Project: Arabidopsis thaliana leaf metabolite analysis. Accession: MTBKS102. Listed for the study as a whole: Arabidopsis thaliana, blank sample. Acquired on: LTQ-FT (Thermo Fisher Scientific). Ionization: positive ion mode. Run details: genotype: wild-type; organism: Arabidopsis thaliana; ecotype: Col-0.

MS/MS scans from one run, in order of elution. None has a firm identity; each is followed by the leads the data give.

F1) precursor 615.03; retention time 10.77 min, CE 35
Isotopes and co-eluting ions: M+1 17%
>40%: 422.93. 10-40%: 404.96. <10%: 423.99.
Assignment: Reads as inorganic or metal-containing ion. A better scan would help confirm this.

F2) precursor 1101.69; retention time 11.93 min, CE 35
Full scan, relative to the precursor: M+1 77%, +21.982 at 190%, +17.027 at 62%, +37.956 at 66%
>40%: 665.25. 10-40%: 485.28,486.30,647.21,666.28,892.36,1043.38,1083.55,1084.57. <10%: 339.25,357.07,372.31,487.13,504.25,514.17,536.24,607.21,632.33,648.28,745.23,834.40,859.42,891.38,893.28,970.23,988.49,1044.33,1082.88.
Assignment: [M+H]+ of C60H92N8O11; a weak lead is Aureobasidin A, CCC(C)C1NC(=O)C2CCCN2C(=O)C(Cc2ccccc2)N(C)C(=O)C(Cc2ccccc2)NC(=O)C(C(C)C)N(C)C(=O)C(C(C)CC)OC(=O)C(C(C)(C)O)N(C)C(=O)C(CC(C)C)NC(=O)C(C(C)C)N(C)C1=O or something close to it. A better scan would help confirm this.
Candidates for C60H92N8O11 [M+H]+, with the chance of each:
20% Aureobasidin A, CCC(C)C1NC(=O)C2CCCN2C(=O)C(Cc2ccccc2)N(C)C(=O)C(Cc2ccccc2)NC(=O)C(C(C)C)N(C)C(=O)C(C(C)CC)OC(=O)C(C(C)(C)O)N(C)C(=O)C(CC(C)C)NC(=O)C(C(C)C)N(C)C1=O
3% CCC(C)C1OC(=O)C(C(C)(C)O)N(C)C(=O)C(CC(C)C)NC(=O)C(C(C)C)N(C)C(=O)C(CC(C)C)NC(=O)C2CCCN2C(=O)C(Cc2ccccc2)N(C)C(=O)C(Cc2ccccc2)NC(=O)C(C(C)C)N(C)C1=O
77% something else

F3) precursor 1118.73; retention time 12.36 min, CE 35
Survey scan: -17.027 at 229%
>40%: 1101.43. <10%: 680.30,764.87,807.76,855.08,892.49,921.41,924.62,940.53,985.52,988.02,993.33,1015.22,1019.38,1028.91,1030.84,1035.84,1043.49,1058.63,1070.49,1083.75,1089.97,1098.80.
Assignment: Ion formula probably C60H96N9O11+. Another ion of the same compound would help confirm this.
